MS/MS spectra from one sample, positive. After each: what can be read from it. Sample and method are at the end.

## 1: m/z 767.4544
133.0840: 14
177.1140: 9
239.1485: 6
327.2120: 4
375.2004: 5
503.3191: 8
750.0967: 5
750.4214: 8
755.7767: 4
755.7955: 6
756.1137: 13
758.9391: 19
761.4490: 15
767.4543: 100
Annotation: No formula scored well. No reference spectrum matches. RT 20 s.

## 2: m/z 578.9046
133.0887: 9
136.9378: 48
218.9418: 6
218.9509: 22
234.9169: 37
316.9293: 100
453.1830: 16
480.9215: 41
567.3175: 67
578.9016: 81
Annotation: Likely inorganic or metal-containing ion. A better scan would help confirm this. RT 24 s.

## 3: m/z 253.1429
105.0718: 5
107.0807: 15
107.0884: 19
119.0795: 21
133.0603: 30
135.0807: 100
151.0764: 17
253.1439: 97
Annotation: Best ion formula, uncertain: C14H21O4+. RT 28 s.
Structure candidates for C14H20O4 [M+H]+, most likely first: diethyl 2-but-1-ynyl-2-prop-1-enylpropanedioate, CC=CC(C#CCC)(C(=O)OCC)C(=O)OCC 0.09; diethyl 3-ethenylcyclohex-3-ene-1,1-dicarboxylate, C=CC1=CCCC(C(=O)OCC)(C(=O)OCC)C1 0.03; other 0.88
Peaks: 135.0807: C9H11O+ (loss of C5H10O3); 151.0764: C9H11O2+ (loss of C5H10O2); 253.1439: precursor

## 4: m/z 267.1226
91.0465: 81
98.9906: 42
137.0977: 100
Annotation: Best ion formula, uncertain: C14H19O5+. A better scan would help confirm this. RT 29 s.

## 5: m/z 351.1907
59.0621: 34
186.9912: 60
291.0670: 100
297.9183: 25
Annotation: Best ion formula, uncertain: C18H27N2O5+. RT 29 s.

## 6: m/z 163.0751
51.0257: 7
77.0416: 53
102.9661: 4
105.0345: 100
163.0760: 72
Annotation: Best ion formula, uncertain: C10H11O2+. The call may need more than this one scan. RT 56 s.
Structure candidates for C10H10O2 [M+H]+, most likely first: Allyl benzoate, C=CCOC(=O)c1ccccc1 0.23; Benzoylacetone, CC(=O)CC(=O)c1ccccc1 0.05; cyclopropyl benzoate, O=C(OC1CC1)c1ccccc1 0.03; other 0.69
Peaks: 105.0345: C7H5O+ (loss of C3H6O); 163.0760: precursor

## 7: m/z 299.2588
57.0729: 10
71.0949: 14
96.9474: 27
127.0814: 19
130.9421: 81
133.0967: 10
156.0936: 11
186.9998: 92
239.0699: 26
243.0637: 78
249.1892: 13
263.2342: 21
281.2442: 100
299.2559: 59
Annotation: No formula scored well. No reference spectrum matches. RT 62 s.

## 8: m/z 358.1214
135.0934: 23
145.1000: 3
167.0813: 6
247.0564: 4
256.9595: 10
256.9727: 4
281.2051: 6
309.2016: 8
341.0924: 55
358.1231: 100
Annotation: Candidate ion formulas, none certain: C18H17FN3O4+ 0.15. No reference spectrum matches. RT 75 s.

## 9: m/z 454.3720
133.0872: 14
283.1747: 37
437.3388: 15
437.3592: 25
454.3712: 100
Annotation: Best ion formula, uncertain: C23H52NO7+. RT 80 s.
Structure candidates for C23H48O7 [M+NH4]+, most likely first: CCCCCCCCCCCOCCOCCOCCOCCOCCOCCO 0.24; other 0.76
Peaks: 133.0872: C6H13O3+; 283.1747: C12H27O7+ (loss of C11H25N); 454.3712: precursor

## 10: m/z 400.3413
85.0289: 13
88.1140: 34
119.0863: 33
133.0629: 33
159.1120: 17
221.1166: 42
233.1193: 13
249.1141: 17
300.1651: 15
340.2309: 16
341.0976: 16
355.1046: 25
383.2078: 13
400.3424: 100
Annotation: Best ion formula, uncertain: C23H46NO4+. RT 85 s.

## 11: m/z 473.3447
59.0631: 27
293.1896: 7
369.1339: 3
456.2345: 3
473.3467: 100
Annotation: The ion is C24H50NaO7+. Another ion of the same compound would help confirm this. RT 99 s.

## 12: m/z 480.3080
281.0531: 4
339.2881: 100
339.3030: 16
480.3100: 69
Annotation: Best ion formula, uncertain: C23H47NO7P+. Likely class: Glycerophospholipids. RT 101 s.
Peaks: 339.2881: C21H39O3+ (loss of C2H8NO4P); 480.3100: precursor

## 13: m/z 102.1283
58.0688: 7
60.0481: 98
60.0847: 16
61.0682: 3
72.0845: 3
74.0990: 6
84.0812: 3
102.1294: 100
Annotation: Best ion formula, uncertain: C6H16N+. Possibly formed in the source. RT 102 s.

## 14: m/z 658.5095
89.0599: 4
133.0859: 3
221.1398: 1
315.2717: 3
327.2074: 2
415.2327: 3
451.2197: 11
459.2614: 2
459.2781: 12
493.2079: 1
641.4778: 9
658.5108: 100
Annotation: Best ion formula, uncertain: C33H72NO11+. A better scan would help confirm this. RT 114 s.

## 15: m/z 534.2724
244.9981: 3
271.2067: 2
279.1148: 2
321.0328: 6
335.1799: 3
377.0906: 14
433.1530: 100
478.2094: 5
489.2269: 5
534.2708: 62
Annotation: Candidate ion formulas, none certain: C29H41KN3O4+ 0.62. The first would be C29H41N3O4 as [M+K]+. Assuming C29H41KN3O4+: fragment formulas: 478.2094 C25H33KN3O4+, 433.1530 C23H26KN2O4+, 377.0906 C19H18KN2O4+. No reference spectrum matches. RT 124 s.

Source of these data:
Source: Homo sapiens
Dose: 1 uM
Time: 7 days
Material: white adipose tissue
Method: positive ion mode
Data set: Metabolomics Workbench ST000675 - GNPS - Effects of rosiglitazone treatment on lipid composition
